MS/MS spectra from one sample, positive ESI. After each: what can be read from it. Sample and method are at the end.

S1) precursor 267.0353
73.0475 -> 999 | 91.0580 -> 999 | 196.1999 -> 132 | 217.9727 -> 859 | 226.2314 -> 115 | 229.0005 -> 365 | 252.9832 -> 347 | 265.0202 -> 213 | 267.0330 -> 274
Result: Reads as iron adduct ion (FeC8H19O4S+). This scan alone may not settle the call. Estimated probability 0.83. tR 15.2 min.

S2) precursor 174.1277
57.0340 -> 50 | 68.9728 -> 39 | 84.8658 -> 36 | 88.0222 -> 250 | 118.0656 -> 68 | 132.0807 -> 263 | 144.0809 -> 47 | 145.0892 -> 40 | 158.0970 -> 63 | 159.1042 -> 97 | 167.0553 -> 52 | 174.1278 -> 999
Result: Likely 2,2,4-Trimethyl-1,2-dihydroquinoline, CC1=CC(C)(C)Nc2ccccc21 (C12H15N, [M+H]+). Estimated probability 0.70. tR 15.2 min.
Candidates for C12H15N [M+H]+, with the chance of each: 2,2,4-Trimethyl-1,2-dihydroquinoline, CC1=CC(C)(C)Nc2ccccc21 (0.70); other (0.30)
Peak assignments: 118.0656 C8H8N+ (loss of C4H8); 132.0807 C9H10N+ (loss of C3H6); 144.0809 C10H10N+ (loss of C2H6); 145.0892 C10H11N+•; 158.0970 C11H12N+ (loss of CH4); 159.1042 C11H13N+•; 174.1278 C12H16N+ (precursor)

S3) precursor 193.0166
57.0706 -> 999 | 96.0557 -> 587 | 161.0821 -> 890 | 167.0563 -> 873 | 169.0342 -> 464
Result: Reads as magnesium adduct ion (MgC8H9O2S+). This scan alone may not settle the call. Estimated probability 0.92. tR 15.2 min.

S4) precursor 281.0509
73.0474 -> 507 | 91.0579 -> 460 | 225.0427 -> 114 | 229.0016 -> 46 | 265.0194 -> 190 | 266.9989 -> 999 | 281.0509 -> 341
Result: Likely siloxane background ion. Estimated probability 0.95. tR 15.2 min.

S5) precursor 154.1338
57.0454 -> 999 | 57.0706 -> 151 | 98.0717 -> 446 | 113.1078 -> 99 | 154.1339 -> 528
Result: Likely formula C8H15N3 ([M+H]+, ion C8H16N3+). Estimated probability 0.90. tR 15.3 min.
Peak assignments: 57.0454 C2H5N2+ (loss of C6H11N); 57.0706 C4H9+ (loss of C4H7N3); 98.0717 C4H8N3+ (loss of C4H8); 113.1078 C6H13N2+ (loss of C2H3N); 154.1339 C8H16N3+ (precursor)

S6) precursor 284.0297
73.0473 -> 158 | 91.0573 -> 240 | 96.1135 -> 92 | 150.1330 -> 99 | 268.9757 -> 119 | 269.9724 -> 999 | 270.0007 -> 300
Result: Likely inorganic or metal-containing ion. This scan alone may not settle the call. Estimated probability 0.78. tR 15.3 min.

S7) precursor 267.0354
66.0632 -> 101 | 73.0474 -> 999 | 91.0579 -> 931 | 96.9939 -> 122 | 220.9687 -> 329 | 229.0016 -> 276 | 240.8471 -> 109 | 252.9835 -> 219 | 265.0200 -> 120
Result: Reads as iron adduct ion (FeC8H19O4S+). This scan alone may not settle the call. Estimated probability 0.83. tR 15.3 min.

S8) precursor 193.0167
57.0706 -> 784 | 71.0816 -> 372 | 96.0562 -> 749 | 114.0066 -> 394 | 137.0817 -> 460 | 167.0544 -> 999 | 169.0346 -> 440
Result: Reads as magnesium adduct ion (MgC8H9O2S+). This scan alone may not settle the call. Estimated probability 0.92. tR 15.3 min.

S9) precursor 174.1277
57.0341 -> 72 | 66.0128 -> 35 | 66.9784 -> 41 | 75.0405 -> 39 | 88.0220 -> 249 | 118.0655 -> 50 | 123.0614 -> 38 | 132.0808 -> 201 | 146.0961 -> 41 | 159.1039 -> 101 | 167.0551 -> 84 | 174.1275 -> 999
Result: Composition C12H16N+; not identified further. This scan alone may not settle the call. tR 15.3 min.

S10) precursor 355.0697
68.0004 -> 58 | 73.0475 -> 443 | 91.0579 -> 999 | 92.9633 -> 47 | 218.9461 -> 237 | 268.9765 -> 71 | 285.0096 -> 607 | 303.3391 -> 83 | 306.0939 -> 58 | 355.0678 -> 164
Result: Likely siloxane background ion. Estimated probability 0.95. tR 15.3 min.

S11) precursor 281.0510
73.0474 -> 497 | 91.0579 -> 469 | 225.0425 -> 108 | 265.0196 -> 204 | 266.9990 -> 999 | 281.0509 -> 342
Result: Likely siloxane background ion. Estimated probability 0.95. tR 15.3 min.

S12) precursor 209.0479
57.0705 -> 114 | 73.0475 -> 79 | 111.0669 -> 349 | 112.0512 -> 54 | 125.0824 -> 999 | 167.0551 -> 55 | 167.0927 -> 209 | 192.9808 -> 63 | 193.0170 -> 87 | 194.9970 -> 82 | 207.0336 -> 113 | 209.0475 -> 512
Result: Low-mass fragments fit 111.0669 C4H7N4+. No formula scored well. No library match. tR 15.4 min.

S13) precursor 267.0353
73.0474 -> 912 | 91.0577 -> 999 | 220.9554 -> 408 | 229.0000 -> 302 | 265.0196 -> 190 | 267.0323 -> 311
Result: Reads as iron adduct ion (FeC8H19O4S+). This scan alone may not settle the call. Estimated probability 0.83. tR 15.4 min.

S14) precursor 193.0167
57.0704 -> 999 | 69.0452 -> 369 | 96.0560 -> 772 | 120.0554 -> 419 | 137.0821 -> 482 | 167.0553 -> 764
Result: Likely siloxane background ion. This scan alone may not settle the call. Estimated probability 0.93. tR 15.4 min.

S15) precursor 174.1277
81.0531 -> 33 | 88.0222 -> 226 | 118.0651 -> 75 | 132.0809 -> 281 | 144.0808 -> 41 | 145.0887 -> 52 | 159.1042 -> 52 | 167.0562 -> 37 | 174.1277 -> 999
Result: Likely 2,2,4-Trimethyl-1,2-dihydroquinoline, CC1=CC(C)(C)Nc2ccccc21 (C12H15N, [M+H]+). Estimated probability 0.70. tR 15.4 min.
Candidates for C12H15N [M+H]+, with the chance of each: 2,2,4-Trimethyl-1,2-dihydroquinoline, CC1=CC(C)(C)Nc2ccccc21 (0.70); other (0.30)
Peak assignments: 118.0651 C8H8N+ (loss of C4H8); 132.0809 C9H10N+ (loss of C3H6); 144.0808 C10H10N+ (loss of C2H6); 145.0887 C10H11N+•; 159.1042 C11H13N+•; 174.1277 C12H16N+ (precursor)

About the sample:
Source given for the study: environmental samples
Acquired on: Q Exactive
Preparation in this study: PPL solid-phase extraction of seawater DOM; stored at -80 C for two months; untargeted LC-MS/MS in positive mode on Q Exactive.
Method: LC-MS/MS positive mode, Q Exactive
Setting: CTD cast seawater
Material: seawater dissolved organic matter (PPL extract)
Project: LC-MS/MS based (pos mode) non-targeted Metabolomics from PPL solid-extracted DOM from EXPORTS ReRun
